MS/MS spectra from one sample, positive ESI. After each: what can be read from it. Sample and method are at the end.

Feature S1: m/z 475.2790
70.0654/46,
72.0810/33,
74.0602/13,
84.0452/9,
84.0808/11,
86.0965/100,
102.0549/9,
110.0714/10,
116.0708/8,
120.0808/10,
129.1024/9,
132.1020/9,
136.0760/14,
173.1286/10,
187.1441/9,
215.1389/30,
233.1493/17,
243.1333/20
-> Ion formula probably C21H39N4O8+. This ion alone may not settle the call. Retention time: 2.1 min.
Assigned peaks: 243.1333 C11H19N2O4+; 233.1493 C10H21N2O4+; 215.1389 C10H19N2O3+; 187.1441 C9H19N2O2+; 173.1286 C8H17N2O2+; 136.0760 C8H10NO+; 132.1020 C6H14NO2+; 129.1024 C6H13N2O+; 120.0808 C8H10N+; 116.0708 C5H10NO2+; 110.0714 C5H8N3+; 102.0549 C4H8NO2+; 86.0965 C5H12N+; 84.0808 C5H10N+; 84.0452 C4H6NO+; 74.0602 C3H8NO+; 72.0810 C4H10N+; 70.0654 C4H8N+

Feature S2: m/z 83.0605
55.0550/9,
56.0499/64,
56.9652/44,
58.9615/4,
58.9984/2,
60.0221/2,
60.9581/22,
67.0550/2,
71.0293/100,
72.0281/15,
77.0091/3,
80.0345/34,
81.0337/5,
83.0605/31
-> Composition C4H7N2+; not identified further. This scan alone may not settle the call. Some main peaks are unassigned, so the spectrum may be mixed. Retention time: 2.2 min.

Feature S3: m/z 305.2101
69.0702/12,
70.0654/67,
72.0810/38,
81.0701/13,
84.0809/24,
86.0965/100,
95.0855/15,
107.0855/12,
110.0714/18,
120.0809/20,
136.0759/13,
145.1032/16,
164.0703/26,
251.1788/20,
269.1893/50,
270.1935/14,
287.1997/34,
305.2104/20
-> Losses from the precursor: H2O to 287.1997, 2 H2O to 269.1893, 3 H2O to 251.1788. By mass alone: 107.0855 C8H11+, 95.0855 C7H11+, 86.0965 C5H12N+, 84.0809 C5H10N+, 81.0701 C6H9+, 72.0810 C4H10N+, 70.0654 C4H8N+, 69.0702 C5H9+. Often a marker: 86.0965 (leucine or isoleucine immonium), 84.0809 (lysine or pipecolate immonium), 70.0654 (proline immonium); isomers are possible. Retention time: 2.2 min.

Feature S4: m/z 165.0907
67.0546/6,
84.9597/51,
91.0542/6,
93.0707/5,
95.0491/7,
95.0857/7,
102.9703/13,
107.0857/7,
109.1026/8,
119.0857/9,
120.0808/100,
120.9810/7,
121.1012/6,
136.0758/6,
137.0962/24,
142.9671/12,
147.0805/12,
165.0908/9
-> Losses from the precursor: H2O to 147.0805, CO to 137.0962. By mass alone: 121.1012 C9H13+, 120.0808 C8H10N+, 119.0857 C9H11+, 109.1026 C8H13+, 107.0857 C8H11+, 95.0857 C7H11+, 93.0707 C7H9+, 91.0542 C7H7+, 67.0546 C5H7+. Often a marker: 120.0808 (phenylalanine immonium); isomers are possible. Retention time: 2.2 min.

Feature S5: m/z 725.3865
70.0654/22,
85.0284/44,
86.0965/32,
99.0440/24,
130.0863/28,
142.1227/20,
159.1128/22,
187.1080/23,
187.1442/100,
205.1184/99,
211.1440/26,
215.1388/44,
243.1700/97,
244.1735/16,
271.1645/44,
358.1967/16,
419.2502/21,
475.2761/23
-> By mass alone: 86.0965 C5H12N+, 85.0284 C4H5O2+, 70.0654 C4H8N+. Often a marker: 86.0965 (leucine or isoleucine immonium), 70.0654 (proline immonium); isomers are possible. Retention time: 2.1 min.

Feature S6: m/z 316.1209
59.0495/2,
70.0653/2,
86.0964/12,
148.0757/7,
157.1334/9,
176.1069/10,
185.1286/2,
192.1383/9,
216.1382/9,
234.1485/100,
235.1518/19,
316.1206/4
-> Ion formula probably C14H22NO5S+. Retention time: 2.2 min.
Assigned peaks: 316.1206 C14H22NO5S+ precursor; 234.1485 C14H20NO2+; 216.1382 C14H18NO+; 192.1383 C12H18NO+; 176.1069 C11H14NO+; 148.0757 C9H10NO+; 86.0964 C5H12N+

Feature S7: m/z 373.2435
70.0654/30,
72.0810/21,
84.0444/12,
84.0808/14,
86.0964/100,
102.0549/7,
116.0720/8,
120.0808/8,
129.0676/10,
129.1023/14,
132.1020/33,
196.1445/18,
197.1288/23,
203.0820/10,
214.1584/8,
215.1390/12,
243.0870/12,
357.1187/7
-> Ion formula probably C17H33N4O5+. This ion alone may not settle the call. Retention time: 2.2 min.
Assigned peaks: 215.1390 C10H19N2O3+; 214.1584 C15H20N+; 203.0820 C11H11N2O2+; 197.1288 C10H17N2O2+; 196.1445 C10H18N3O+; 132.1020 C6H14NO2+; 129.1023 C6H13N2O+; 120.0808 C8H10N+; 116.0720 C5H10NO2+; 102.0549 C4H8NO2+; 86.0964 C5H12N+; 84.0808 C5H10N+; 84.0444 C4H6NO+; 72.0810 C4H10N+; 70.0654 C4H8N+

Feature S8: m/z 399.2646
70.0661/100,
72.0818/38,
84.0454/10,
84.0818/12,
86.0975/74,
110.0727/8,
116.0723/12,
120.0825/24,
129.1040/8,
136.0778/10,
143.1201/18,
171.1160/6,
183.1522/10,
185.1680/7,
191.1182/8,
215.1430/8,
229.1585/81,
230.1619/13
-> By mass alone: 86.0975 C5H12N+, 84.0818 C5H10N+, 84.0454 C4H6NO+, 72.0818 C4H10N+, 70.0661 C4H8N+. Often a marker: 86.0975 (leucine or isoleucine immonium), 70.0661 (proline immonium); isomers are possible. Formula candidates: C24H35N2O3+ (68% of fragment height). Retention time: 2.2 min.

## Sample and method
Organism: Mus musculus
Acquired on: Q-Exactive
Preparation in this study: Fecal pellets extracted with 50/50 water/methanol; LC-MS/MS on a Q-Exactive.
Run details: treatment: intermittent hypoxia (IHH); cage: 10; genotype: LDLR knockout; medium: high-fat diet; latitude and longitude as deposited: 32.84 N, 117.26 W; time: collection 6; dose: 4 weeks; extract: 50/50 water/methanol; setting: In chamber; material: feces
Project: Mouse Fecal Metabolites
Keywords: Mouse, Fecal, Feces
